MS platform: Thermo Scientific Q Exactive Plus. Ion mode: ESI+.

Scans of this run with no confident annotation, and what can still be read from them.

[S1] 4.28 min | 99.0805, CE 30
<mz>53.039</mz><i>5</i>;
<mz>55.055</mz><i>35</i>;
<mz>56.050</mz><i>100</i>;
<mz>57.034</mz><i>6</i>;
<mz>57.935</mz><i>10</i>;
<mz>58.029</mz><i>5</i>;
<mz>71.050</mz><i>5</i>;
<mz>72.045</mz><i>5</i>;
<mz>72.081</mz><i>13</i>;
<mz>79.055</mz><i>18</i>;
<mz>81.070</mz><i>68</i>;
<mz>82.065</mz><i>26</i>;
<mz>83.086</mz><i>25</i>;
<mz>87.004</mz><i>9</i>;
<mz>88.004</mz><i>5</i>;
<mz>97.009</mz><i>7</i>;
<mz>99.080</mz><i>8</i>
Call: Ion C6H11O+, likely [M+H]+ of C6H10O; structure open. The spectrum may be mixed.

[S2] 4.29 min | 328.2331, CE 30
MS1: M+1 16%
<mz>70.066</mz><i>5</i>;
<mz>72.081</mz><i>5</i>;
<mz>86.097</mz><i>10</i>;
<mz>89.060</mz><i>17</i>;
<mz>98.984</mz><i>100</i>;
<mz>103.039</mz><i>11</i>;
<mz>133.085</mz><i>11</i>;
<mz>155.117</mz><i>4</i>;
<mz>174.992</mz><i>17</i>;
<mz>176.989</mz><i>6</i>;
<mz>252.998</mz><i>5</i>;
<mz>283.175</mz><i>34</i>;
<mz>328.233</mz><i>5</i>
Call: Ion formula probably C14H34NO7+. The call may need more than this one scan. Some main peaks are unassigned, so the spectrum may be mixed.

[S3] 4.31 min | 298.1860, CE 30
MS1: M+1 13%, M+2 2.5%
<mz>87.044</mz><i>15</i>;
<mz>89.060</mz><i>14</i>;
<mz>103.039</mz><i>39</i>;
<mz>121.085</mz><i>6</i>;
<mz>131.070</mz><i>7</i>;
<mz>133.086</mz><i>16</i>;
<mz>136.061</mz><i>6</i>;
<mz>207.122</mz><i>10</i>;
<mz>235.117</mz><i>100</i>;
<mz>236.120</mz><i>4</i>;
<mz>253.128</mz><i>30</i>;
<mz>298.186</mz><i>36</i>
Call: Ion C12H28NO7+, likely [M+NH4]+ of C12H24O7; structure open.
Assigned peaks: 298.186 precursor | 253.128 C10H21O7+ loss of C2H7N | 235.117 C10H19O6+ loss of C2H9NO | 207.122 C9H19O5+ loss of C3H9NO2 | 131.070 C6H11O3+ | 121.085 C5H13O3+ | 103.039 C4H7O3+ | 89.060 C4H9O2+ | 87.044 C4H7O2+

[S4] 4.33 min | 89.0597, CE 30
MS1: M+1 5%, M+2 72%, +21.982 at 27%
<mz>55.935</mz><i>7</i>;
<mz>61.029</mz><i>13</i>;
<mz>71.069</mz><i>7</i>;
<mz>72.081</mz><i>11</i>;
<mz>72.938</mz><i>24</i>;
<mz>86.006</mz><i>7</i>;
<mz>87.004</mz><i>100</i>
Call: Ion C4H9O2+, likely [M+H]+ of C4H8O2; structure open. Some main peaks are unassigned, so the spectrum may be mixed.

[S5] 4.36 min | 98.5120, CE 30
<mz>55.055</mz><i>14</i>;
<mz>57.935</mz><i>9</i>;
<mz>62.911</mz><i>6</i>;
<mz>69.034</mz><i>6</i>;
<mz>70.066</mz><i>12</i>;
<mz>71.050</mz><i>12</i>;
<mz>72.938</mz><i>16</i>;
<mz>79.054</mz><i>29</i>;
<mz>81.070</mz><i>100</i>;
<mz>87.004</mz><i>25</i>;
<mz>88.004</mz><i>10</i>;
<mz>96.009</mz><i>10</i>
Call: Unassigned.

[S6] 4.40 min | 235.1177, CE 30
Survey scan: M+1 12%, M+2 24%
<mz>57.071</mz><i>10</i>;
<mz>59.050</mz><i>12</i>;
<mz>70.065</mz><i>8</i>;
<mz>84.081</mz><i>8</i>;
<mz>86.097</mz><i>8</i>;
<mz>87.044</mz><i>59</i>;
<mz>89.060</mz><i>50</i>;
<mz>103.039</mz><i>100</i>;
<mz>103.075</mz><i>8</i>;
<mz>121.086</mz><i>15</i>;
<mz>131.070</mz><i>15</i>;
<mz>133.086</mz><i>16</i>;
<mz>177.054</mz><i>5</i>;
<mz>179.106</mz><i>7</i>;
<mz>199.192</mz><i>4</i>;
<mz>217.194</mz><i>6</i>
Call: Ion C10H19O6+, likely [M+H]+ of C10H18O6; structure open.
Assigned peaks: 131.070 C6H11O3+ | 121.086 C5H13O3+ | 103.075 C5H11O2+ | 103.039 C4H7O3+ | 89.060 C4H9O2+ | 87.044 C4H7O2+ | 59.050 C3H7O+ | 57.071 C4H9+
Possible structures (probability): O=C1COCCOCCOCCOCCO1 as [M+H]+ (in silico), p=0.12 | O=C(CO)OCCOCCOCCOCCO as [M+H-H2O]+, p=0.05 | none of these, p=0.83

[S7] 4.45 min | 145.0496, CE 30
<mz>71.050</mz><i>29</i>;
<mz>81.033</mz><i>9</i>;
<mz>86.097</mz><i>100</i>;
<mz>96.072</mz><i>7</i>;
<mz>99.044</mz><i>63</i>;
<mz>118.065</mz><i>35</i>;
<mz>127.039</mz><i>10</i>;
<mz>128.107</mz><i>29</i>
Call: Precursor loses CH2O2 to 99.044. Fragments with one fitting formula: 127.039 C6H7O3+, 99.044 C5H7O2+, 81.033 C5H5O+, 71.050 C4H7O+. The spectrum may be mixed.

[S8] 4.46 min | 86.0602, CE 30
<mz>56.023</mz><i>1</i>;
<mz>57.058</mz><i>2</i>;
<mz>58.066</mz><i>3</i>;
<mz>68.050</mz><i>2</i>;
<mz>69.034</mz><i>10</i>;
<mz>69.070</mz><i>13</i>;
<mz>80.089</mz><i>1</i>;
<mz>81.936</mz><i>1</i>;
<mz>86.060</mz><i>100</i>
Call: Ion C4H8NO+, likely [M+H]+ of C4H7NO; structure open. The spectrum may be mixed.
Assigned peaks: 86.060 precursor | 69.034 C4H5O+ loss of NH3 | 68.050 C4H6N+ loss of H2O | 58.066 C3H8N+ loss of CO
Possible structures (probability): 2-Pyrrolidinone, OC1=NCCC1 as [M+H]+, p=0.12 | gamma-Aminobutyric acid, NCCCC(=O)O as [M+H-H2O]+, p=0.04 | none of these, p=0.84

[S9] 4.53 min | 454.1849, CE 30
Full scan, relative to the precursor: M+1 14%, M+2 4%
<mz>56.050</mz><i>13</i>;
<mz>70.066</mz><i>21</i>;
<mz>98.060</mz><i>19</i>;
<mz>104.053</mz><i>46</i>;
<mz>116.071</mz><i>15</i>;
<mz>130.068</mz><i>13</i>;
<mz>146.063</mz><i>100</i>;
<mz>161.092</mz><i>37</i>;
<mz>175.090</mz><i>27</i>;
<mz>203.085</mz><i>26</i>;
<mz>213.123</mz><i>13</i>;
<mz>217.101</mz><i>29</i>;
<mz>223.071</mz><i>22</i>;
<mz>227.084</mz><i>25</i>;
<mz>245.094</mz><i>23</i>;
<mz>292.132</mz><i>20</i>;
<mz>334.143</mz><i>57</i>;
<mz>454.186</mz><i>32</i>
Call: Candidate ion formulas, none certain: C17H32N3O9S+, score 0.23. Precursor loses C6H10O5 to 292.132. Fragments with one fitting formula: 161.092 C6H13N2O3+, 116.071 C5H10NO2+, 98.060 C5H8NO+, 70.066 C4H8N+, 56.050 C3H6N+. Often a marker: 70.066 (proline immonium); isomers are possible.

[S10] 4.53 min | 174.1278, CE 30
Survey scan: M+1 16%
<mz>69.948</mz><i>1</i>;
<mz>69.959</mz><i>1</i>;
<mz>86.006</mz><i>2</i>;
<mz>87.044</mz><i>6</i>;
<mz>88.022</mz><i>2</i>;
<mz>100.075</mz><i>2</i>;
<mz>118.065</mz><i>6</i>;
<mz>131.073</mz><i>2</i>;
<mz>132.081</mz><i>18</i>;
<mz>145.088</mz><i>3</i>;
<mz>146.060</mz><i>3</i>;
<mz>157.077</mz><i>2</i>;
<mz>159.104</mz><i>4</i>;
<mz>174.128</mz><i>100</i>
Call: Tentatively 2,2,4-Trimethyl-1,2-dihydroquinoline, CC1=CC(C)(C)Nc2ccccc21 (C12H15N, [M+H]+). A better scan would help confirm this.
Assigned peaks: 174.128 precursor | 159.104 C11H13N+• | 145.088 C10H11N+• | 132.081 C9H10N+ loss of C3H6 | 118.065 C8H8N+ loss of C4H8
Possible structures for C12H15N [M+H]+ (probability): 2,2,4-Trimethyl-1,2-dihydroquinoline, CC1=CC(C)(C)Nc2ccccc21, p=0.53 | 2,2,3-trimethyl-1H-quinoline, CC1=Cc2ccccc2NC1(C)C, p=0.03 | none of these, p=0.44

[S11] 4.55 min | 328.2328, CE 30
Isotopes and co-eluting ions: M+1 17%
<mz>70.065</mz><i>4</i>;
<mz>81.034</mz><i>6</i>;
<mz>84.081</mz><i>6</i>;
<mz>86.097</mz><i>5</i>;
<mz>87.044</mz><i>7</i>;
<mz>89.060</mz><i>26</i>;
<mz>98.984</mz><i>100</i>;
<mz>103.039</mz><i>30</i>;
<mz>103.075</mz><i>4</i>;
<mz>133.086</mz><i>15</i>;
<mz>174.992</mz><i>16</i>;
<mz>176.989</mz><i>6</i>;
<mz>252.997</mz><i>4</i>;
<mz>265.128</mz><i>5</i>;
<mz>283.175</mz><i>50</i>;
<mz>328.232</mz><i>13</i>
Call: Ion formula probably C14H34NO7+. The call may need more than this one scan.
Assigned peaks: 328.232 precursor | 283.175 C12H27O7+ loss of C2H7N | 103.075 C5H11O2+ | 103.039 C4H7O3+ | 89.060 C4H9O2+ | 87.044 C4H7O2+ | 81.034 C5H5O+
Possible structures for C14H30O7 [M+NH4]+ (probability): CCC(CO)(CO)COCCOCCOCCOCCO, p=0.22 | none of these, p=0.78

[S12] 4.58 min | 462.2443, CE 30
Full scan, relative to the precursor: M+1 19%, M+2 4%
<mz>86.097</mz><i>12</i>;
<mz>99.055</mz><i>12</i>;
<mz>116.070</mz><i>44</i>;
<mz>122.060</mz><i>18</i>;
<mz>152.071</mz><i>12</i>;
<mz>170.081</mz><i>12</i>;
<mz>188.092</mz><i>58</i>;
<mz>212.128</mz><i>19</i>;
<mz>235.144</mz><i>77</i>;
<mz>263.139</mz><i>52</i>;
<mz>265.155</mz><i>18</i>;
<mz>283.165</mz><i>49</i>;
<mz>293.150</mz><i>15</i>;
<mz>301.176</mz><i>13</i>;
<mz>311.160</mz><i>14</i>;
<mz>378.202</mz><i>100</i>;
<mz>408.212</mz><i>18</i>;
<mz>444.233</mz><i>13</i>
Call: Ion C20H36N3O9+, likely [M+H]+ of C20H35N3O9; structure open.
Assigned peaks: 444.233 C20H34N3O8+ loss of H2O | 408.212 C20H30N3O6+ loss of 3 H2O | 378.202 C19H28N3O5+ loss of CH8O4 | 311.160 C15H23N2O5+ | 301.176 C14H25N2O5+ | 283.165 C14H23N2O4+ | 265.155 C14H21N2O3+ | 235.144 C13H19N2O2+ | 212.128 C11H18NO3+ | 188.092 C8H14NO4+ | 170.081 C8H12NO3+ | 152.071 C8H10NO2+ | 122.060 C7H8NO+ | 116.070 C5H10NO2+ | 99.055 C4H7N2O+ | 86.097 C5H12N+
Possible structures for C20H35N3O9 [M+H]+ (probability): CC(C)CC(NC(=O)C(C)NCC(=O)C(O)C(O)C(O)CO)C(=O)N1CCCC1C(=O)O (in silico), p=0.07 | CCC(C)C(NC(=O)C(C)NCC(=O)C(O)C(O)C(O)CO)C(=O)N1CCCC1C(=O)O (in silico), p=0.05 | none of these, p=0.88

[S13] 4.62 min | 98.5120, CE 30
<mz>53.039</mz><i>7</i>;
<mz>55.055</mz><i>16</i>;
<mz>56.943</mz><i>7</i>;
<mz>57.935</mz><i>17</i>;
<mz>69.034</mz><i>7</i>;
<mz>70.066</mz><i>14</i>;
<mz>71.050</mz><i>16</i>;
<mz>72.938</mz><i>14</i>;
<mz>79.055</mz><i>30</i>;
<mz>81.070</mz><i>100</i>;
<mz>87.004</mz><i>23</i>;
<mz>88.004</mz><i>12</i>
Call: No annotation.

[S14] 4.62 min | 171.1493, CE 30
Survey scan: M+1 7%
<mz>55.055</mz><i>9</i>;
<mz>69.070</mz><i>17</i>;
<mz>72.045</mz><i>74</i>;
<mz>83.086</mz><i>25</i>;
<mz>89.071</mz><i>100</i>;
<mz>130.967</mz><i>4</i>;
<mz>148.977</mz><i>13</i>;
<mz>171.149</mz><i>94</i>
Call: Ion C9H19N2O+, likely [M+H]+ of C9H18N2O; structure open.
Assigned peaks: 171.149 precursor | 89.071 C3H9N2O+ loss of C6H10 | 83.086 C6H11+ loss of C3H8N2O | 72.045 C3H6NO+ loss of C6H13N | 69.070 C5H9+ | 55.055 C4H7+
Possible structures for C9H18N2O [M+H]+ (probability): 3-Cyclohexyl-1,1-dimethylurea, CN(C)C(=O)NC1CCCCC1, p=0.28 | none of these, p=0.72

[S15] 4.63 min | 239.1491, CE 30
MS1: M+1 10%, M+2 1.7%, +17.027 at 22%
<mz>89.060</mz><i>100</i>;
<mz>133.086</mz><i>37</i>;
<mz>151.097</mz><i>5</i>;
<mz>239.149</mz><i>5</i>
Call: Likely pentaethylene glycol, OCCOCCOCCOCCOCCO (C10H22O6, [M+H]+).
Assigned peaks: 239.149 precursor | 151.097 C6H15O4+ loss of C4H8O2 | 89.060 C4H9O2+
Possible structures for C10H22O6 [M+H]+ (probability): pentaethylene glycol, OCCOCCOCCOCCOCCO, p=0.83 | none of these, p=0.17

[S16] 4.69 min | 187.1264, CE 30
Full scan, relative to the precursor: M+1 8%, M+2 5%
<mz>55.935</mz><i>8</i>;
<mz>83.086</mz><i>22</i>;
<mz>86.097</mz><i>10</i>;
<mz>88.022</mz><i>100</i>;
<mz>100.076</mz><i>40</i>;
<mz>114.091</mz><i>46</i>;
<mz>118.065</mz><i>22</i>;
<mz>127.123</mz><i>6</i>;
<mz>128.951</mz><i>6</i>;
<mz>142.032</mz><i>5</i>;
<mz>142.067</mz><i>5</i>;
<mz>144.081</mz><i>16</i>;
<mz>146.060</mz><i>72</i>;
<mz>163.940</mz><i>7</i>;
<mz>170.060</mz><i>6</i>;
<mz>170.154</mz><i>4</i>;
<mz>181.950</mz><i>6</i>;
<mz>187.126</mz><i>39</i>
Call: Composition C9H19N2S+; not identified further. A better scan would help confirm this. Some main peaks are unassigned, so the spectrum may be mixed.

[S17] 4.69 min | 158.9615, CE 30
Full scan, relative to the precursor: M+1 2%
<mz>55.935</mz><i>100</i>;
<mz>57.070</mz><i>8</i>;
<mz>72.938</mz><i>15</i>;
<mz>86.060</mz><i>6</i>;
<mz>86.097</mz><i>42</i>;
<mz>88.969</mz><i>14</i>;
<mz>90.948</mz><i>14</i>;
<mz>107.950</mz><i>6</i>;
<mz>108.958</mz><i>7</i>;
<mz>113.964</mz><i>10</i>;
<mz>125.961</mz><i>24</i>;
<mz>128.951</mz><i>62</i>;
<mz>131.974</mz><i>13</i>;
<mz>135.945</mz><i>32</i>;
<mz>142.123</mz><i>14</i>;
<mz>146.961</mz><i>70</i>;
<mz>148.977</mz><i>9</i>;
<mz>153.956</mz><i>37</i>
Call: Likely inorganic or metal-containing ion.

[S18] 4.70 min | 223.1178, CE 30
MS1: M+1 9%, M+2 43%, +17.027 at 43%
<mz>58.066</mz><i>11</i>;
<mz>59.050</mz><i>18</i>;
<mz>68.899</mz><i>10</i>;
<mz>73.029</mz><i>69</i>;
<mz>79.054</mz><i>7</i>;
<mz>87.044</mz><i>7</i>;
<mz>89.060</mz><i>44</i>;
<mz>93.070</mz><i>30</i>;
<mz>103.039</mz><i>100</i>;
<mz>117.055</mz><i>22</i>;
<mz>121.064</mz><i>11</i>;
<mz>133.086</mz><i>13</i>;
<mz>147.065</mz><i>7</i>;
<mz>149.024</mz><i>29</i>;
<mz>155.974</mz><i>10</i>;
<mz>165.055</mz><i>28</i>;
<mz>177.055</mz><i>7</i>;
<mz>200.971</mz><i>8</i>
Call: Likely 2-[2-[2-(2-hydroxyethoxy)ethoxy]ethoxy]ethyl formate, O=COCCOCCOCCOCCO (C9H18O6, [M+H]+).
Assigned peaks: 147.065 C6H11O4+ loss of C3H8O2 | 121.064 C8H9O+ | 117.055 C5H9O3+ | 103.039 C4H7O3+ | 93.070 C7H9+ | 89.060 C4H9O2+ | 87.044 C4H7O2+ | 79.054 C6H7+ | 73.029 C3H5O2+ | 59.050 C3H7O+
Possible structures for C9H18O6 [M+H]+ (probability): 2-[2-[2-(2-hydroxyethoxy)ethoxy]ethoxy]ethyl formate, O=COCCOCCOCCOCCO, p=0.70 | none of these, p=0.30

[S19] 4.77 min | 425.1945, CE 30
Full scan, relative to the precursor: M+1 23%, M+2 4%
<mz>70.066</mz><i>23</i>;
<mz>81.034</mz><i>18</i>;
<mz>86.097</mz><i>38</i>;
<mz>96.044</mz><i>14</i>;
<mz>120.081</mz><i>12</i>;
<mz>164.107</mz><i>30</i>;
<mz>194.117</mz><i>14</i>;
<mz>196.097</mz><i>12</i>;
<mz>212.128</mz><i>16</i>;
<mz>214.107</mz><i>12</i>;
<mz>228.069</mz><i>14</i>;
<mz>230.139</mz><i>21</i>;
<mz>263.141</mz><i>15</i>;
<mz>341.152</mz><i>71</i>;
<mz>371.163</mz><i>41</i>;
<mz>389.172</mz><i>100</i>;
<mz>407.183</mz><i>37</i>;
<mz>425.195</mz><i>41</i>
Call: Ion formula probably C17H33N2O8S+.
Assigned peaks: 425.195 precursor | 407.183 C17H31N2O7S+ loss of H2O | 371.163 C17H27N2O5S+ loss of 3 H2O | 341.152 C16H25N2O4S+ loss of CH8O4 | 230.139 C11H20NO4+ | 228.069 C10H14NO3S+ | 214.107 C10H16NO4+ | 212.128 C11H18NO3+ | 196.097 C10H14NO3+ | 194.117 C11H16NO2+ | 164.107 C10H14NO+ | 120.081 C8H10N+ | 96.044 C5H6NO+ | 86.097 C5H12N+ | 81.034 C5H5O+ | 70.066 C4H8N+

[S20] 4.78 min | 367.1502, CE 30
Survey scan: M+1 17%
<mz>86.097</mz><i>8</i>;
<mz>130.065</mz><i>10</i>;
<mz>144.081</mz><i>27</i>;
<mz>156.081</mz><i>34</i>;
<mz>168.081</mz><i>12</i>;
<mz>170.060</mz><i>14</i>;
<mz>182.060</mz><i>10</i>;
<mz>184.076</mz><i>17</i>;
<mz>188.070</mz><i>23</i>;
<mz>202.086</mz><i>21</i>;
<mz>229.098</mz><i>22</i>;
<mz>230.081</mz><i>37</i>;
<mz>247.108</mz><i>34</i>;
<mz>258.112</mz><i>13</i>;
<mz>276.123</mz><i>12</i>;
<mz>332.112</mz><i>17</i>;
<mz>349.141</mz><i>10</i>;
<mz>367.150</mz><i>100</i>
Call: Candidate ion formulas, none certain: C17H23N2O7+, score 0.93. Top candidate: [M+H]+ of C17H22N2O7. If C17H23N2O7+: fragment formulas: 332.112 C17H18NO6+, 276.123 C15H18NO4+, 258.112 C15H16NO3+, 247.108 C13H15N2O3+, 230.081 C13H12NO3+, 229.098 C13H13N2O2+, 202.086 C12H12NO2+, 188.070 C11H10NO2+, 184.076 C12H10NO+, 182.060 C12H8NO+, 170.060 C11H8NO+, 168.081 C12H10N+, 156.081 C11H10N+, 144.081 C10H10N+, 130.065 C9H8N+, 86.097 C5H12N+.

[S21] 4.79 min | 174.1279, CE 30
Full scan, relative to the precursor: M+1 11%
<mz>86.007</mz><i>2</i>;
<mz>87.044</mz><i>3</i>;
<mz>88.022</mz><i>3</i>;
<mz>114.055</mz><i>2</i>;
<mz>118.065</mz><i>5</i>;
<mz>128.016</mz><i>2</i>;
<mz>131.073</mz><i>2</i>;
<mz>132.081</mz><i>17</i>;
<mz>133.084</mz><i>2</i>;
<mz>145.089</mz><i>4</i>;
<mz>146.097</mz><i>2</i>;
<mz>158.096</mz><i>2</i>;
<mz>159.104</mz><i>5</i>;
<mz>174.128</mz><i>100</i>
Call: Tentatively 2,2,4-Trimethyl-1,2-dihydroquinoline, CC1=CC(C)(C)Nc2ccccc21 (C12H15N, [M+H]+). Class: Quinolines and derivatives.
Assigned peaks: 174.128 precursor | 159.104 C11H13N+• | 158.096 C11H12N+ loss of CH4 | 146.097 C10H12N+ loss of C2H4 | 145.089 C10H11N+• | 132.081 C9H10N+ loss of C3H6 | 131.073 C9H9N+• | 118.065 C8H8N+ loss of C4H8
Possible structures for C12H15N [M+H]+ (probability): 2,2,4-Trimethyl-1,2-dihydroquinoline, CC1=CC(C)(C)Nc2ccccc21, p=0.63 | none of these, p=0.37

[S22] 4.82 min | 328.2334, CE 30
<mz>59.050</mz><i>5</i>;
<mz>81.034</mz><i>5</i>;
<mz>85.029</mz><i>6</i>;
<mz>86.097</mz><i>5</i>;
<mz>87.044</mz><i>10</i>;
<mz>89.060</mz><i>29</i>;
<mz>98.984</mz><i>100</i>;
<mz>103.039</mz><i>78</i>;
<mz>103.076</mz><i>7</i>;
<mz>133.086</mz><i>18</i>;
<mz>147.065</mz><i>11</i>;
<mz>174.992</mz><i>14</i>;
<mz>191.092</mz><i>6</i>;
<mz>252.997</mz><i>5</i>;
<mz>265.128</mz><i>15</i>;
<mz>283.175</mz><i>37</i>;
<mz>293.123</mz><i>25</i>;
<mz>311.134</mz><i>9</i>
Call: Precursor loses C2H7N to 283.175. Fragments with one fitting formula: 103.076 C5H11O2+, 103.039 C4H7O3+, 89.060 C4H9O2+, 87.044 C4H7O2+, 85.029 C4H5O2+, 81.034 C5H5O+. Often a marker: 89.060 (polyethylene glycol unit); isomers are possible. The spectrum may be mixed.

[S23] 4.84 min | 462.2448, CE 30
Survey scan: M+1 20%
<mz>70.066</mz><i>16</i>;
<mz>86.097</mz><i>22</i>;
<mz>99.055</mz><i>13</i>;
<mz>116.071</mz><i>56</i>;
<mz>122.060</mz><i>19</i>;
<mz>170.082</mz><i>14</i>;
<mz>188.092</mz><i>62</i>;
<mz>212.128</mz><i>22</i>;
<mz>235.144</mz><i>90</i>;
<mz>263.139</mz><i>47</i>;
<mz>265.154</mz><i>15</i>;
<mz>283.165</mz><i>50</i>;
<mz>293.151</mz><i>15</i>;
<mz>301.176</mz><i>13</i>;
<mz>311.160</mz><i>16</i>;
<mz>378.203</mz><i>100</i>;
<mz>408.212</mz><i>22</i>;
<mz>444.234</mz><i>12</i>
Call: Ion C20H36N3O9+, likely [M+H]+ of C20H35N3O9; structure open.
Assigned peaks: 444.234 C20H34N3O8+ loss of H2O | 408.212 C20H30N3O6+ loss of 3 H2O | 378.203 C19H28N3O5+ loss of CH8O4 | 311.160 C15H23N2O5+ | 301.176 C14H25N2O5+ | 283.165 C14H23N2O4+ | 265.154 C14H21N2O3+ | 235.144 C13H19N2O2+ | 212.128 C11H18NO3+ | 188.092 C8H14NO4+ | 170.082 C8H12NO3+ | 122.060 C7H8NO+ | 116.071 C5H10NO2+ | 99.055 C4H7N2O+ | 86.097 C5H12N+ | 70.066 C4H8N+
Possible structures for C20H35N3O9 [M+H]+ (probability): CC(C)CC(NC(=O)C(C)NCC(=O)C(O)C(O)C(O)CO)C(=O)N1CCCC1C(=O)O (in silico), p=0.07 | CCC(C)C(NC(=O)C(C)NCC(=O)C(O)C(O)C(O)CO)C(=O)N1CCCC1C(=O)O (in silico), p=0.05 | none of these, p=0.88

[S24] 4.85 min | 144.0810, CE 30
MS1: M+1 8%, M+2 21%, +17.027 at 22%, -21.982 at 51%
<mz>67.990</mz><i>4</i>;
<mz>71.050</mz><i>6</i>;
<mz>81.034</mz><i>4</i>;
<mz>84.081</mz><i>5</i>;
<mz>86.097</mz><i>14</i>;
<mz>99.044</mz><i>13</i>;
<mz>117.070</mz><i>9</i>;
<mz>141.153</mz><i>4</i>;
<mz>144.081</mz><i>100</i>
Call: Composition C10H10N+; not identified further. A better scan would help confirm this.

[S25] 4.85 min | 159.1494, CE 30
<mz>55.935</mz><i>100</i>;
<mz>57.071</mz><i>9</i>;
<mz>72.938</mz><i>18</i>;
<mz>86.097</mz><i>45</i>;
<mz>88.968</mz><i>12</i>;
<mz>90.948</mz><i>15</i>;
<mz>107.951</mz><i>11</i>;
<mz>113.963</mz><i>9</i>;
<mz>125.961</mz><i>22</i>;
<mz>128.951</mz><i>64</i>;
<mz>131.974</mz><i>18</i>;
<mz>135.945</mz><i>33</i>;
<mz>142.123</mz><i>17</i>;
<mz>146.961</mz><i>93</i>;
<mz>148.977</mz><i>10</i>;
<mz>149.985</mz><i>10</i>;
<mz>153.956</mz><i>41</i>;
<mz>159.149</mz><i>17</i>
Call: Likely C3:0 Cadaverine, CCC(=O)NCCCCCN (C8H18N2O, [M+H]+). Some main peaks are unassigned, so the spectrum may be mixed. The spectrum may be mixed.
